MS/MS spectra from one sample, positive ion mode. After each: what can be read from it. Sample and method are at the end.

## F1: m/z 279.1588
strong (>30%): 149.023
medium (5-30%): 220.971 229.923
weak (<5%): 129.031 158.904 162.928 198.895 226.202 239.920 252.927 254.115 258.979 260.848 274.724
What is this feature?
Ion C16H23O4+, likely [M+H]+ of C16H22O4; structure open. A better scan would help confirm this. Observed at 100 s.
Peak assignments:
  149.023 C8H5O3+

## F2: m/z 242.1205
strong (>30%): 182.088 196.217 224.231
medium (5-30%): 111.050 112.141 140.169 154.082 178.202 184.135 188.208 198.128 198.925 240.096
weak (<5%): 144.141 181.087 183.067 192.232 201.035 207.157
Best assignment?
Best ion formula, uncertain: C12H20NO2S+. A better scan would help confirm this. Much of the strong signal is not assigned to this ion. Observed at 133 s.

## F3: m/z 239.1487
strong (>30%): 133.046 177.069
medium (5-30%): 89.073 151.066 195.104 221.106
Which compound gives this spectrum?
The ion is C10H23O6+. A better scan would help confirm this. Much of the strong signal is not assigned to this ion. Observed at 140 s.

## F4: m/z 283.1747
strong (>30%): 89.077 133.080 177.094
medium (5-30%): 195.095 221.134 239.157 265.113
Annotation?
The ion is C12H27O7+. A better scan would help confirm this. Much of the strong signal is not assigned to this ion. Observed at 143 s.

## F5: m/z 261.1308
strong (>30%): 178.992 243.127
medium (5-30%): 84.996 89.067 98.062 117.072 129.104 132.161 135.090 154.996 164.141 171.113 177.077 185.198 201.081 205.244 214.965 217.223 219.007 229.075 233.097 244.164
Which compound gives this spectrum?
The ion is C10H22NaO6+. Another ion of the same compound would help confirm this. Observed at 159 s.

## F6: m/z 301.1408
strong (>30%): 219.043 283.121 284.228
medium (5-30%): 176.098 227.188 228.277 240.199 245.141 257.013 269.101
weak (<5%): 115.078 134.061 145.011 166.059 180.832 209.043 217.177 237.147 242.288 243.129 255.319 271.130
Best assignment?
Best ion formula, uncertain: C16H22NaO4+. A better scan would help confirm this. Observed at 160 s.

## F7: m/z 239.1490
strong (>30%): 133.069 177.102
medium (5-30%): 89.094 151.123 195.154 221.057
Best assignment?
The ion is C10H23O6+. A better scan would help confirm this. Much of the strong signal is not assigned to this ion. Observed at 161 s.

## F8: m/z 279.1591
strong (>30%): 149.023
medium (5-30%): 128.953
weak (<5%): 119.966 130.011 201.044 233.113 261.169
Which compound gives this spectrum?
Ion C16H23O4+, likely [M+H]+ of C16H22O4; structure open. A better scan would help confirm this. Observed at 162 s.
Chance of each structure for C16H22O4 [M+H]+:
  0.30 Dibutyl phthalate, CCCCOC(=O)c1ccccc1C(=O)OCCCC
  0.70 something else
Peak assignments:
  149.023 C8H5O3+

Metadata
Acquired on: LTQ Velos ETD
Method: lipidomics LC-MS/MS positive mode
Run type: blank
Data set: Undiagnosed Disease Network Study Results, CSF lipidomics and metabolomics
